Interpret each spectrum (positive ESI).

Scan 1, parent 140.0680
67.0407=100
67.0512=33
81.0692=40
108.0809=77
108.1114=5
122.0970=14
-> Ion formula probably C5H11NNaO2+. This scan alone may not settle the call. Confidence 0.73. Retention time: 5.1 min.
Structure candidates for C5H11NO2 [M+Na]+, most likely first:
- VALINE, CC(C)C(N)C(=O)O, p=0.12
- none of these, p=0.88

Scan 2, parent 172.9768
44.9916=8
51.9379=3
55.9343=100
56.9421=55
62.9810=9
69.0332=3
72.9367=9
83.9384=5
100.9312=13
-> Reads as inorganic or metal-containing ion. Confidence 0.80. Retention time: 5.1 min.

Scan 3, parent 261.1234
70.0648=100 C4H8N+
98.0600=10 C5H8NO+
128.0488=24 C9H6N+
136.0754=9 C8H10NO+
146.0598=15 C9H8NO+
159.1041=5
-> [M+H]+ of C14H16N2O3; a weak lead is cyclo(tyrosyl-prolyl), O=C1NC(Cc2ccc(O)cc2)C(=O)N2CCCC12 or something close to it. Likely class: Carboxylic acids and derivatives. Confidence 0.51. Retention time: 4.9 min.
Structure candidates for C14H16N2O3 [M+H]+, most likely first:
- cyclo(tyrosyl-prolyl), O=C1NC(Cc2ccc(O)cc2)C(=O)N2CCCC12, p=0.51
- none of these, p=0.49

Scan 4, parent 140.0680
41.0392=97 C3H5+ loss of C2H6NNaO2
55.0175=100 C3H3O+ loss of C2H8NNaO
55.0523=6
58.0631=26
-> Ion formula probably C5H11NNaO2+. This scan alone may not settle the call. Confidence 0.72. Retention time: 5.1 min.
Structure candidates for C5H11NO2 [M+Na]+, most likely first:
- VALINE, CC(C)C(N)C(=O)O, p=0.13
- none of these, p=0.87

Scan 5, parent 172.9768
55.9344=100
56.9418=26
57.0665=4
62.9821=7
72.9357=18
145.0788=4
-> Reads as inorganic or metal-containing ion. Confidence 0.80. Retention time: 5.0 min.

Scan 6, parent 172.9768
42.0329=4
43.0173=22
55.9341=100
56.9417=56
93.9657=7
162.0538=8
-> Reads as inorganic or metal-containing ion. Confidence 0.80. Retention time: 5.1 min.

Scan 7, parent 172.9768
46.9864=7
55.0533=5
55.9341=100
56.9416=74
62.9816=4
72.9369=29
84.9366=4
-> Reads as inorganic or metal-containing ion. Confidence 0.80. Retention time: 5.0 min.

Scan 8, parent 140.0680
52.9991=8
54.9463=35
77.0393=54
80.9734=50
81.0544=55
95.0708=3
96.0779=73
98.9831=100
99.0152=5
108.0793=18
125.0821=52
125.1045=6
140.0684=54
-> Ion formula probably C5H11NNaO2+. This scan alone may not settle the call. Some main peaks are unassigned, so the spectrum may be mixed. Retention time: 4.9 min.

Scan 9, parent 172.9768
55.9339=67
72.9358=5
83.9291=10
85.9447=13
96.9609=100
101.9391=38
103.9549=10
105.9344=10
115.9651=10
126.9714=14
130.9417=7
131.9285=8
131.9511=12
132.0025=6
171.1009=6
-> Reads as inorganic or metal-containing ion. Confidence 0.80. Retention time: 4.9 min.

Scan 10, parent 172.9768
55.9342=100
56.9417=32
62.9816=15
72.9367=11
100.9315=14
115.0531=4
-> Reads as inorganic or metal-containing ion. Confidence 0.80. Retention time: 4.9 min.

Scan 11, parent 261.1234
70.0649=100 C4H8N+
98.0611=5
128.0482=6 C9H6N+
146.0602=21 C9H8NO+
215.1177=27 C13H15N2O+ loss of CH2O2
233.1269=13 C13H17N2O2+ loss of CO
261.1232=100 C14H17N2O3+ (precursor)
-> [M+H]+ of C14H16N2O3; a weak lead is cyclo(tyrosyl-prolyl), O=C1NC(Cc2ccc(O)cc2)C(=O)N2CCCC12 or something close to it. Likely class: Carboxylic acids and derivatives. Confidence 0.51. Retention time: 4.9 min.
Structure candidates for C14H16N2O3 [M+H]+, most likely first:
- cyclo(tyrosyl-prolyl), O=C1NC(Cc2ccc(O)cc2)C(=O)N2CCCC12, p=0.51
- none of these, p=0.49

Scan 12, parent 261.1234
43.0533=12 C3H7+
65.0384=8 C5H5+
70.0649=100 C4H8N+
77.0392=9 C6H5+
91.0540=8 C7H7+
97.0404=8
98.0587=27 C5H8NO+
101.0384=24 C8H5+
103.0529=11 C8H7+
112.0745=6 C6H10NO+
125.0702=22 C6H9N2O+
128.0487=59 C9H6N+
153.0667=12
170.0603=4
-> Likely cyclo(tyrosyl-prolyl), O=C1NC(Cc2ccc(O)cc2)C(=O)N2CCCC12 or a close isomer (C14H16N2O3, [M+H]+). Likely class: Carboxylic acids and derivatives. Confidence 0.81. Retention time: 4.9 min.
Structure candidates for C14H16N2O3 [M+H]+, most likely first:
- cyclo(tyrosyl-prolyl), O=C1NC(Cc2ccc(O)cc2)C(=O)N2CCCC12, p=0.81
- none of these, p=0.19

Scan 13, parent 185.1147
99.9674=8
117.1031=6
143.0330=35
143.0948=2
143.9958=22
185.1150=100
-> Reads as inorganic or metal-containing ion. This scan alone may not settle the call. Confidence 0.78. Retention time: 5.0 min.

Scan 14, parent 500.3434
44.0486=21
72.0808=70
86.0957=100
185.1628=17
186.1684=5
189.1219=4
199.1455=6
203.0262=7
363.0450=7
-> Small ions: 86.0957 C5H12N+, 72.0808 C4H10N+, 44.0486 C2H6N+. Commonly read as 86.0957 (leucine or isoleucine immonium), though other structures fit. Retention time: 4.8 min.

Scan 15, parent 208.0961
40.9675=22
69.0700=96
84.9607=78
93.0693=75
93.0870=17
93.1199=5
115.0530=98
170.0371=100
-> Small ions: 93.0693 C7H9+, 69.0700 C5H9+. Retention time: 5.0 min.

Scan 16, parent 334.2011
43.0530=6
44.0492=100 C2H6N+
55.0540=8 C4H7+
67.0546=4
77.0391=9 C6H5+
79.0550=10
91.0517=7
103.0545=5 C8H7+
105.0694=10 C8H9+
107.0471=9
111.0429=14 C6H7O2+
121.0632=6
127.0519=5
141.0704=4 C11H9+
144.0900=11
147.0792=8 C10H11O+
169.0061=6
214.0839=5
-> C19H28NO4+; most likely C19H27NO4 as [M+H]+. No structure assigned. Confidence 0.81. Retention time: 4.9 min.

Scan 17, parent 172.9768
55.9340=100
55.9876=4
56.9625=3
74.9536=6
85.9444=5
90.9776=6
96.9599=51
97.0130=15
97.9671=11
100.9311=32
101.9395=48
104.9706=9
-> Reads as inorganic or metal-containing ion. Confidence 0.80. Retention time: 4.9 min.

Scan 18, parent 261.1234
70.0650=100 C4H8N+
103.0525=4
120.0808=3
128.0489=31 C9H6N+
136.0762=3
146.0602=24 C9H8NO+
153.0666=5
261.1249=4 C14H17N2O3+ (precursor)
-> [M+H]+ of C14H16N2O3; a weak lead is cyclo(tyrosyl-prolyl), O=C1NC(Cc2ccc(O)cc2)C(=O)N2CCCC12 or something close to it. Likely class: Carboxylic acids and derivatives. Confidence 0.51. Retention time: 4.9 min.
Structure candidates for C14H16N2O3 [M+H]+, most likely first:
- cyclo(tyrosyl-prolyl), O=C1NC(Cc2ccc(O)cc2)C(=O)N2CCCC12, p=0.51
- none of these, p=0.49

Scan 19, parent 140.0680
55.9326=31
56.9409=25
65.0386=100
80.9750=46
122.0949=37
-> The ion is C5H11NNaO2+. This scan alone may not settle the call. Some main peaks are unassigned, so the spectrum may be mixed. Retention time: 5.1 min.

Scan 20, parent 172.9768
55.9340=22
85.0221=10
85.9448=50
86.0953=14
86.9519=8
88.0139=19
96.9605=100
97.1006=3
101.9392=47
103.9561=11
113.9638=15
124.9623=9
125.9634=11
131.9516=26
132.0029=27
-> Reads as inorganic or metal-containing ion. Confidence 0.80. Retention time: 5.1 min.

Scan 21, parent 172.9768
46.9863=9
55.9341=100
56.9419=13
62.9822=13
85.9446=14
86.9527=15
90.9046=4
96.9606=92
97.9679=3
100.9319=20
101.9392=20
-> Reads as inorganic or metal-containing ion. Confidence 0.80. Retention time: 5.0 min.

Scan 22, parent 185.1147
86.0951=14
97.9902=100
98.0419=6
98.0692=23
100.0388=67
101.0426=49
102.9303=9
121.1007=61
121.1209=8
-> Reads as inorganic or metal-containing ion. This scan alone may not settle the call. Confidence 0.78. Retention time: 5.1 min.

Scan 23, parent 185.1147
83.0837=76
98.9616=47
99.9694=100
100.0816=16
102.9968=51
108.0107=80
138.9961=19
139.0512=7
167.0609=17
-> Reads as inorganic or metal-containing ion. This scan alone may not settle the call. Confidence 0.78. Retention time: 5.2 min.

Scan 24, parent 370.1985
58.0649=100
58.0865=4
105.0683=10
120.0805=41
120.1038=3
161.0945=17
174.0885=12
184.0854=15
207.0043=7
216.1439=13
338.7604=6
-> Small ions: 120.0805 C8H10N+, 58.0649 C3H8N+. Commonly read as 120.0805 (phenylalanine immonium), though other structures fit. Retention time: 4.9 min.

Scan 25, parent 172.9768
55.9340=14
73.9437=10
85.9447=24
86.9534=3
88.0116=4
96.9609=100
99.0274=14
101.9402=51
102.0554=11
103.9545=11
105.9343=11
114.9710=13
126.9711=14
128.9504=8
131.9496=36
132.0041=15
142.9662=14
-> Reads as inorganic or metal-containing ion. Confidence 0.80. Retention time: 5.1 min.

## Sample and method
Organism or sample type: Aspergillus section Flavi
Acquired on: Agilent Quadrupole Time-of-Flight LC/MS
Medium: Czapek yeast agar (CYA)
Extract: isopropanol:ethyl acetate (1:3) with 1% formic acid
Time: 7 days
Material: agar culture plugs
Project: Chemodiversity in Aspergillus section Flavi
